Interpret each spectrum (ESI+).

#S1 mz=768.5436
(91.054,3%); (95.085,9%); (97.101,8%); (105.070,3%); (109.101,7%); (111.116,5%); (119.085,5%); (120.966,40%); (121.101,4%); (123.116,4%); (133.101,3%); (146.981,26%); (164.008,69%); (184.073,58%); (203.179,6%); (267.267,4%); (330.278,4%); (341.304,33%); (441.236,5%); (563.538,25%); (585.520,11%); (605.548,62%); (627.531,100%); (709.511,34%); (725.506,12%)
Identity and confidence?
Small ions: 119.085 C9H11+, 109.101 C8H13+, 97.101 C7H13+, 95.085 C7H11+. Formula: undetermined. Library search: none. Eluted at 57.1 min.

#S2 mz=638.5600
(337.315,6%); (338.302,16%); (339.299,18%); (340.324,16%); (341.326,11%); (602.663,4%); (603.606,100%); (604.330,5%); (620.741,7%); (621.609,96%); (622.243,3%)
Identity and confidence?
Tentative composition C39H74NO5+. What was isolated is the M+2 isotope of that ion. Eluted at 57.1 min.

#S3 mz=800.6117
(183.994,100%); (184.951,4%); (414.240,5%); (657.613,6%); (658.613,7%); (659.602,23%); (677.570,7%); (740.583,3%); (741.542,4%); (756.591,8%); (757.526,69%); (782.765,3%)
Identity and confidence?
Fragment formulas: 756.591 C43H83NO7P+, 658.613 C43H80NO3+. C45H87NO8P+; most likely C45H86NO8P as [M+H]+. No structure assigned. (p = 0.80). Eluted at 57.2 min.

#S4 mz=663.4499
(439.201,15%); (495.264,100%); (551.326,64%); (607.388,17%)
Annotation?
Mass differences fit C4H8 to 607.388. Assigned ions: 607.388 C38H56O4P+, 551.326 C34H48O4P+, 495.264 C30H40O4P+, 439.201 C26H32O4P+. Likely Tris(2,4-di-tert-butylphenyl)phosphate, CC(C)(C)c1ccc(OP(=O)(Oc2ccc(C(C)(C)C)cc2C(C)(C)C)Oc2ccc(C(C)(C)C)cc2C(C)(C)C)c(C(C)(C)C)c1 (C42H63O4P, [M+H]+). Class: Organic phosphoric acids and derivatives. (p = 0.80). Eluted at 57.5 min.
Candidates for C42H63O4P [M+H]+, with the chance of each: Tris(2,4-di-tert-butylphenyl)phosphate, CC(C)(C)c1ccc(OP(=O)(Oc2ccc(C(C)(C)C)cc2C(C)(C)C)Oc2ccc(C(C)(C)C)cc2C(C)(C)C)c(C(C)(C)C)c1: 80%; tris(3,5-ditert-butylphenyl) phosphate, CC(C)(C)c1cc(OP(=O)(Oc2cc(C(C)(C)C)cc(C(C)(C)C)c2)Oc2cc(C(C)(C)C)cc(C(C)(C)C)c2)cc(C(C)(C)C)c1: 4%; not listed: 16%

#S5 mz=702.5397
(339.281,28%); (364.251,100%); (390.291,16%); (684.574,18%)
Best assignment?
Composition C39H77NO7P+; not identified further. This scan alone may not settle the call. (p = 0.96). Eluted at 57.5 min.

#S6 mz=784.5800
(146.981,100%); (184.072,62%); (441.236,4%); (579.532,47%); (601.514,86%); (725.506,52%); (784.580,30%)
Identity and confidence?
Mass differences fit C3H9N to 725.506. Assigned ions: 725.506 C39H75NaO8P+, 146.981 C2H5NaO4P+. Tentative composition C42H84NNaO8P+. (p = 0.63). Eluted at 57.5 min.

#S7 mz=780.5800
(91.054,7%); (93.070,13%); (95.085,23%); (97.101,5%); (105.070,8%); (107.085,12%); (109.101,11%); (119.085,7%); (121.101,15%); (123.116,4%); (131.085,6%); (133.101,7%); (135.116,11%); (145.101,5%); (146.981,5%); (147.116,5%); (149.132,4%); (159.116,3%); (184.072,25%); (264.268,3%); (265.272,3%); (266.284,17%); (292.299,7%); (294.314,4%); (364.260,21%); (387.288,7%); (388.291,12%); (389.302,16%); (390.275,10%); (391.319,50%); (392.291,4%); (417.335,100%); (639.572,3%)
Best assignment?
Small ions: 135.116 C10H15+, 121.101 C9H13+, 109.101 C8H13+, 107.085 C8H11+, 105.070 C8H9+, 95.085 C7H11+, 93.070 C7H9+, 91.054 C7H7+. Formula: undetermined. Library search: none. Eluted at 57.6 min.

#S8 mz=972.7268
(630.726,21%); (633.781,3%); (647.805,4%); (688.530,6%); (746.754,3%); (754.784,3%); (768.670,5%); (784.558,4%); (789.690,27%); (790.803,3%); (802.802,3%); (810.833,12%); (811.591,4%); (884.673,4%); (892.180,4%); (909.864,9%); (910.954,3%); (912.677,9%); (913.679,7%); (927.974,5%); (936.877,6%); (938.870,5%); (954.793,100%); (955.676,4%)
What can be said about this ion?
Tentative composition C54H102NO13+. This scan alone may not settle the call. Some main peaks are unassigned, so the spectrum may be mixed. Eluted at 57.6 min.

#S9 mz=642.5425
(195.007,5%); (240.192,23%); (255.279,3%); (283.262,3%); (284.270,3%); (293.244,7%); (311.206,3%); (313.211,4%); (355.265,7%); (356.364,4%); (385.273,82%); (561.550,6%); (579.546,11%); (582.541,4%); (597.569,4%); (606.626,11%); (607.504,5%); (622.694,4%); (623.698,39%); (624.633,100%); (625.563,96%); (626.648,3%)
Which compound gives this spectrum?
Main product ions: 607.504 C41H67O3+, 385.273 C25H37O3+. Tentative composition C41H72NO4+. Some main peaks are unassigned, so the spectrum may be mixed. Eluted at 57.9 min.

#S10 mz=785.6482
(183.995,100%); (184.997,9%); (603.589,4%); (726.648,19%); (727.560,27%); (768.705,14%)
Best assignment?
Tentative composition C45H90N2O6P+. Eluted at 57.9 min.

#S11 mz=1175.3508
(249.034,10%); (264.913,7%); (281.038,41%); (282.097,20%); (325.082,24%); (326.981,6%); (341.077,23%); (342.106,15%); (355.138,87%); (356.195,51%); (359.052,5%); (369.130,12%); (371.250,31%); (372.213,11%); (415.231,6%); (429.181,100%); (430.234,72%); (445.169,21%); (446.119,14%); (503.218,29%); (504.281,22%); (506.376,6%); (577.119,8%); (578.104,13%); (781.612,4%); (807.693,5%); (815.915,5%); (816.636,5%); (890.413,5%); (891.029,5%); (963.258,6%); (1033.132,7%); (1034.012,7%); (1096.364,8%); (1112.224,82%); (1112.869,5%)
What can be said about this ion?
Fragment formulas: 429.181 C29H26NaO2+, 355.138 C17H23O8+, 341.077 C20H14NaO4+, 325.082 C20H14NaO3+. Tentative composition C56H64NaO26+. (p = 0.52). Eluted at 57.9 min.

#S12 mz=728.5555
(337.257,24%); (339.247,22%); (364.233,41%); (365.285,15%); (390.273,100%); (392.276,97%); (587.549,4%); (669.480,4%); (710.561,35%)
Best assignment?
Fragments: 669.480 C38H70O7P+, 392.276 C23H38NO4+. A weak lead: PC 33:1, C41H80NO8P, [M+H-H2O]+. (p = 0.57). Eluted at 58.1 min.

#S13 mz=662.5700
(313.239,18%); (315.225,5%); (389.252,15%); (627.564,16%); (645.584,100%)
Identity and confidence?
Reads as inorganic or metal-containing ion. (p = 0.80). Eluted at 58.1 min.

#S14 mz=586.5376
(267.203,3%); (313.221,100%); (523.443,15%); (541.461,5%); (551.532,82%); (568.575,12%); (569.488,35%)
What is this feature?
Tentative composition C35H72NO5+. This scan alone may not settle the call. Some main peaks are unassigned, so the spectrum may be mixed. Eluted at 58.2 min.

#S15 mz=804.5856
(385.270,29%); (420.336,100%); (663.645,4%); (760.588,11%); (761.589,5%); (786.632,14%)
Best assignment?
Composition C47H83NO7P+; not identified further. This scan alone may not settle the call. (p = 0.98). Eluted at 58.2 min.

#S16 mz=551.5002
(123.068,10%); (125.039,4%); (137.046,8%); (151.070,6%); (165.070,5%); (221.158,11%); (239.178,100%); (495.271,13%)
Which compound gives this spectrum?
Composition C35H67O4+; not identified further. This scan alone may not settle the call. (p = 0.98). Eluted at 58.2 min.

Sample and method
Source: Mus musculus
Mass spectrometer: LTQ Orbitrap Velos
Sample metadata: material: lung; time: 4 days; method: lipidomics LC-MS/MS positive mode, LTQ Orbitrap Velos
Dataset: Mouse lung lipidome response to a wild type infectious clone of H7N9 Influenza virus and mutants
Tags: omics, lipidomics, H7N9
